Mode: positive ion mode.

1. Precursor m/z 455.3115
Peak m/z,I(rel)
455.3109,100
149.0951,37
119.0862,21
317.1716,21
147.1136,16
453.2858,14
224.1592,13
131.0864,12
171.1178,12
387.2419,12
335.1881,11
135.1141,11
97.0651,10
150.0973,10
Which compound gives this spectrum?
Small ions: 131.0864 C10H11+, 119.0862 C9H11+. No confident formula. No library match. tR 5.3 min.

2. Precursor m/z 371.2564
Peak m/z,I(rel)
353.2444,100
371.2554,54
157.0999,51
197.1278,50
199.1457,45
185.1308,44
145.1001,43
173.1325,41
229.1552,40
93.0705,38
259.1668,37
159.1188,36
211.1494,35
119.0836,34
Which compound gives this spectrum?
Tentative composition C24H35O3+. Estimated probability 0.80. tR 4.5 min.
Peaks: m/z 371.2554 precursor; m/z 353.2444 C24H33O2+; m/z 259.1668 C17H23O2+; m/z 211.1494 C16H19+; m/z 185.1308 C14H17+; m/z 173.1325 C13H17+; m/z 157.0999 C12H13+; m/z 145.1001 C11H13+; m/z 93.0705 C7H9+

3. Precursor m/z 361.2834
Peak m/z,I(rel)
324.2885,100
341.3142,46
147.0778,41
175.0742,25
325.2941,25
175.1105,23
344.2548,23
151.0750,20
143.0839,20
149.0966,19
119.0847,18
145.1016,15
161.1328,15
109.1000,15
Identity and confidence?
The ion is C22H37N2O2+. A better scan would help confirm this. tR 4.9 min.

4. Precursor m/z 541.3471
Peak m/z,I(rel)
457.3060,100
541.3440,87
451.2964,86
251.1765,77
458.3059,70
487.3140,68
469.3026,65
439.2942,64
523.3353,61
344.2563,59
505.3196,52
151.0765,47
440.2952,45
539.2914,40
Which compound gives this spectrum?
Tentative composition C28H49N2O8+. A better scan would help confirm this. Estimated probability 0.72. tR 4.8 min.
Peaks: m/z 541.3440 precursor; m/z 523.3353 C28H47N2O7+; m/z 487.3140 C28H43N2O5+; m/z 457.3060 C27H41N2O4+; m/z 451.2964 C28H39N2O3+; m/z 439.2942 C27H39N2O3+; m/z 344.2563 C22H34NO2+; m/z 251.1765 C14H23N2O2+

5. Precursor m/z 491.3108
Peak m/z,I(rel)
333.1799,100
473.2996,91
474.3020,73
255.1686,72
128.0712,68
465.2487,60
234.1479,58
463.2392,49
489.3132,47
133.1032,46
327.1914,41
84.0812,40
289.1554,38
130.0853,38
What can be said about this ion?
Tentative composition C27H43N2O6+. Estimated probability 0.53. tR 5.0 min.
Peaks: m/z 473.2996 C27H41N2O5+; m/z 333.1799 C18H25N2O4+; m/z 327.1914 C16H27N2O5+; m/z 289.1554 C16H21N2O3+; m/z 255.1686 C13H23N2O3+; m/z 234.1479 C14H20NO2+; m/z 130.0853 C6H12NO2+; m/z 128.0712 C6H10NO2+; m/z 84.0812 C5H10N+

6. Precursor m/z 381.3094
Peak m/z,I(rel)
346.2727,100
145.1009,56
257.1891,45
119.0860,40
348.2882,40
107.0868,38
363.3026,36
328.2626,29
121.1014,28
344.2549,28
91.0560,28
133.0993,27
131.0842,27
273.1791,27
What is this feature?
Tentative composition C22H41N2O3+. A better scan would help confirm this. Estimated probability 0.72. tR 5.1 min.
Peaks: m/z 363.3026 C22H39N2O2+; m/z 346.2727 C22H36NO2+; m/z 328.2626 C22H34NO+; m/z 145.1009 C11H13+; m/z 131.0842 C10H11+; m/z 121.1014 C9H13+; m/z 119.0860 C9H11+

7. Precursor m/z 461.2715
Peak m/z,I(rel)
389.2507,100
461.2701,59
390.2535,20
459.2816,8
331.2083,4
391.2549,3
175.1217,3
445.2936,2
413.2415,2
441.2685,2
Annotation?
Ion C21H42NaO9+, likely [M+Na]+ of C21H42O9; structure open. A better scan would help confirm this. Estimated probability 0.90. tR 4.6 min.
Structure candidates for C21H42O9 [M+Na]+, most likely first: CCCCCCOCCOCCOCCOCCOCCOCCOCCC(=O)O, p=0.35; CC(O)COC(C)COC(C)COC(C)COC(C)COC(C)COCCC(=O)O, p=0.15; something else, p=0.50

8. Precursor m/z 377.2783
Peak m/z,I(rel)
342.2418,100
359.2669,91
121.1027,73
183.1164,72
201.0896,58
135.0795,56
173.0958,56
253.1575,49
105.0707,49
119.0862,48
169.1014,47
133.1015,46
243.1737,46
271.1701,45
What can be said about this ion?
Ion C22H37N2O3+, likely [M+H]+ of C22H36N2O3; structure open. Estimated probability 0.70. tR 4.6 min.
Peaks: m/z 359.2669 C22H35N2O2+; m/z 342.2418 C22H32NO2+; m/z 243.1737 C17H23O+; m/z 201.0896 C13H13O2+; m/z 183.1164 C14H15+; m/z 173.0958 C12H13O+; m/z 169.1014 C13H13+; m/z 135.0795 C9H11O+; m/z 133.1015 C10H13+; m/z 119.0862 C9H11+; m/z 105.0707 C8H9+

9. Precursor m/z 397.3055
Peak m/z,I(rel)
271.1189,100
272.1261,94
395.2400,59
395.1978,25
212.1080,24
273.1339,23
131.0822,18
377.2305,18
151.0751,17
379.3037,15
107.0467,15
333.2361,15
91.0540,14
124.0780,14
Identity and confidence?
Tentative composition C22H41N2O4+. The call may need more than this one scan. Some main peaks are unassigned, so the spectrum may be mixed. tR 4.6 min.

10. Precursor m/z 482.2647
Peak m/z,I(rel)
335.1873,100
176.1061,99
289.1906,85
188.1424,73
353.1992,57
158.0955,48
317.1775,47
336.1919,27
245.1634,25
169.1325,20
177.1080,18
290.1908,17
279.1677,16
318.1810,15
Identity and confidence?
Tentative formulas, best first: C27H36N3O5+ (score 0.13, explains 96%). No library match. tR 5.2 min.

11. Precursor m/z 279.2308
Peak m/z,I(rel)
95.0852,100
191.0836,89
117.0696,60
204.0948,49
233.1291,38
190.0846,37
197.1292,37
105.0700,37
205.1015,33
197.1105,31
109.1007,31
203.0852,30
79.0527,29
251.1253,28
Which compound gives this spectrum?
Tentative composition C18H31O2+. Some main peaks are unassigned, so the spectrum may be mixed. tR 5.1 min.

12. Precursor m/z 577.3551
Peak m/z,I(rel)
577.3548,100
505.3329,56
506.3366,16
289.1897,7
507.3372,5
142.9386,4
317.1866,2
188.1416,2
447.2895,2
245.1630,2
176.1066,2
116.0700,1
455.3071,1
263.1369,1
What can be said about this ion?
Tentative composition C40H46N2Na+. This ion alone may not settle the call. tR 5.3 min.

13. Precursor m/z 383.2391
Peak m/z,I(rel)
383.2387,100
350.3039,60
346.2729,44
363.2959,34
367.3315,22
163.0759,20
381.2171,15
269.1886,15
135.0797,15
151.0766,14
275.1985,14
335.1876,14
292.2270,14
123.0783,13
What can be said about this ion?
No confident formula. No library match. tR 5.3 min.

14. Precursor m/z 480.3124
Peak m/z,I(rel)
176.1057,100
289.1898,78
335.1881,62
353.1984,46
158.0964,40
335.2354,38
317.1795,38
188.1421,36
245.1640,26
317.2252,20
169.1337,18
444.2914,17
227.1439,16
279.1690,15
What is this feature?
Tentative composition C27H46NO4S+. Estimated probability 0.69. tR 5.1 min.
Structure candidates for C27H45NO4S [M+H]+, most likely first: CSCCNC(=O)CCC(C)C1CCC2C3C(=O)CC4CC(O)CCC4(C)C3CC(O)C12C, p=0.47; something else, p=0.53
Peaks: m/z 444.2914 C27H42NO2S+; m/z 335.2354 C24H31O+; m/z 317.2252 C24H29+; m/z 317.1795 C16H29O4S+; m/z 227.1439 C16H19O+; m/z 188.1421 C13H18N+; m/z 176.1057 C11H14NO+; m/z 158.0964 C11H12N+

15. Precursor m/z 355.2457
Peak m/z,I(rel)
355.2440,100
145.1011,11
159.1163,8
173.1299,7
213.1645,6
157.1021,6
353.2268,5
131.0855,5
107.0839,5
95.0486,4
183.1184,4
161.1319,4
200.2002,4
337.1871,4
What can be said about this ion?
The ion is C20H35O5+. A better scan would help confirm this. tR 4.7 min.

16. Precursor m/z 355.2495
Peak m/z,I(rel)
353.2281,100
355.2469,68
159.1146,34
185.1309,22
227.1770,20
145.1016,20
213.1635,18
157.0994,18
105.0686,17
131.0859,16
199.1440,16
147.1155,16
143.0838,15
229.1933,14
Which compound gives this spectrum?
The ion is C20H35O5+. A better scan would help confirm this. Some main peaks are unassigned, so the spectrum may be mixed. tR 4.7 min.

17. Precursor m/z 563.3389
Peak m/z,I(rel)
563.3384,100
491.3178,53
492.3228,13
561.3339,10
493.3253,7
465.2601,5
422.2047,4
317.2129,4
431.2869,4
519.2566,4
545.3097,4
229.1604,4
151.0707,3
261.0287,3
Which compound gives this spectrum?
Tentative composition C27H48N4NaO7+. A better scan would help confirm this. Estimated probability 0.75. tR 5.1 min.
Peaks: m/z 151.0707 C4H11N2O4+

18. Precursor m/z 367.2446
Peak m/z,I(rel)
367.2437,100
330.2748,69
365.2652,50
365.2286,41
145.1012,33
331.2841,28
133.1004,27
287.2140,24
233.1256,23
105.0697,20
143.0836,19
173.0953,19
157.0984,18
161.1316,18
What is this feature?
Small ions: 145.1012 C11H13+, 105.0697 C8H9+. No confident formula. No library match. tR 5.3 min.

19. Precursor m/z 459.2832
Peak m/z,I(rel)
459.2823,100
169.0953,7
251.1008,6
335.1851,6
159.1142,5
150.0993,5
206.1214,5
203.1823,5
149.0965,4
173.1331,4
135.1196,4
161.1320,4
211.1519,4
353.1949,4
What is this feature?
Tentative composition C24H40N2NaO5+. This ion alone may not settle the call. Estimated probability 0.73. tR 5.4 min.
Peaks: m/z 459.2823 precursor; m/z 335.1851 C19H27O5+; m/z 173.1331 C13H17+; m/z 169.0953 C6H14N2NaO2+; m/z 161.1320 C12H17+; m/z 149.0965 C10H13O+

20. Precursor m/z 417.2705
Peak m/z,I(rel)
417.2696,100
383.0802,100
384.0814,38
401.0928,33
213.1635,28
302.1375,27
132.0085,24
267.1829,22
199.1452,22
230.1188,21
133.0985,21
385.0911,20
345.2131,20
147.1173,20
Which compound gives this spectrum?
Small ions: 147.1173 C11H15+. No confident formula. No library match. tR 4.8 min.

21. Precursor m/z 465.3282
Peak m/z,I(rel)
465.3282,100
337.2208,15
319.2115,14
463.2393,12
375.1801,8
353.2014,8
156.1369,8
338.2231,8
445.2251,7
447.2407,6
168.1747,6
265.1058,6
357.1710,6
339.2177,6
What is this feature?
Small ions: 168.1747 C11H22N+. No confident formula. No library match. tR 5.1 min.

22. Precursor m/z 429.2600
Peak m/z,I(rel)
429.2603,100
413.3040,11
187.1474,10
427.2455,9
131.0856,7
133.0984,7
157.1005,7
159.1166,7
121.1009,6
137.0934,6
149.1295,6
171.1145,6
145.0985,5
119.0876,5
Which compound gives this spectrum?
The ion is C24H38NaO5+. A better scan would help confirm this. Estimated probability 0.93. tR 5.0 min.
Peaks: m/z 429.2603 precursor; m/z 187.1474 C14H19+; m/z 159.1166 C12H15+; m/z 157.1005 C12H13+; m/z 137.0934 C7H14NaO+; m/z 131.0856 C10H11+; m/z 121.1009 C9H13+

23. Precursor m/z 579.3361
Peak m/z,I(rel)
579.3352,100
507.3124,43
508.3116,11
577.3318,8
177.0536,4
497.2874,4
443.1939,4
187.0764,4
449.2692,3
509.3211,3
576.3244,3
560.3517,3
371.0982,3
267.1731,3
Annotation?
No confident formula. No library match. tR 4.6 min.

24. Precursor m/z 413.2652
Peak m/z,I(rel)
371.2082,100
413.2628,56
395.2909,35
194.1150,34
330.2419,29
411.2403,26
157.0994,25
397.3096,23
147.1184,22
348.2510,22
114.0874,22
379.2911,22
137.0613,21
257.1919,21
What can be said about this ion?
Tentative composition C24H38NaO4+. A better scan would help confirm this. Some main peaks are unassigned, so the spectrum may be mixed. tR 4.7 min.

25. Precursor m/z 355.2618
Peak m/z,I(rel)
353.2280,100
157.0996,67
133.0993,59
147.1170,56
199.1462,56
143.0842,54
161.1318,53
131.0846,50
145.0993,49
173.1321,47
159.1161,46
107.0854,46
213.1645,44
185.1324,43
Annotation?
Small ions: 173.1321 C13H17+, 147.1170 C11H15+, 107.0854 C8H11+. No confident formula. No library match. tR 4.9 min.

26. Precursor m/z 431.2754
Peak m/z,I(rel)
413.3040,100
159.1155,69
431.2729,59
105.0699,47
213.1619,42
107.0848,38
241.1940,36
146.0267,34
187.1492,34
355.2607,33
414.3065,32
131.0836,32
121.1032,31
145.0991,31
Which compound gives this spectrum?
Tentative composition C24H40NaO5+. Estimated probability 0.79. tR 4.8 min.
Peaks: m/z 431.2729 precursor; m/z 187.1492 C14H19+; m/z 159.1155 C12H15+; m/z 107.0848 C8H11+; m/z 105.0699 C8H9+

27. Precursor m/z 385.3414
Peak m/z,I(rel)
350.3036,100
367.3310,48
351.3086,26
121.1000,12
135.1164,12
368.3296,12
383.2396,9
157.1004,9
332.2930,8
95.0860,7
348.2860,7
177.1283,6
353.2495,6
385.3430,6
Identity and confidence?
Tentative composition C22H45N2O3+. Estimated probability 0.69. tR 5.2 min.
Peaks: m/z 385.3430 precursor; m/z 367.3310 C22H43N2O2+; m/z 350.3036 C22H40NO2+; m/z 332.2930 C22H38NO+; m/z 177.1283 C12H17O+; m/z 157.1004 C12H13+; m/z 135.1164 C10H15+; m/z 121.1000 C9H13+; m/z 95.0860 C7H11+

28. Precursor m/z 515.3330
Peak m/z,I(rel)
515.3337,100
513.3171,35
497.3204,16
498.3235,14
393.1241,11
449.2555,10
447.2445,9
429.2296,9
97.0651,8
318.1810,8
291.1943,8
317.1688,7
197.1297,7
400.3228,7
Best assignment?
Tentative composition C26H47N2O8+. A better scan would help confirm this. tR 5.3 min.

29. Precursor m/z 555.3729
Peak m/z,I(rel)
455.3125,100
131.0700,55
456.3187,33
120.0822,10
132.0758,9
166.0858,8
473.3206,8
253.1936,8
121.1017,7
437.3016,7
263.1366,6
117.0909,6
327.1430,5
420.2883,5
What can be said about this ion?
Small ions: 121.1017 C9H13+. No confident formula. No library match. tR 5.3 min.

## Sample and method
Species: Mus musculus
Acquired on: maXis
This injection: treatment: GOS in drinking water; time: day of treatment: d1; method: C18 reverse phase, positive ESI LC-MS/MS; treatment stage: Treatment; material: feces
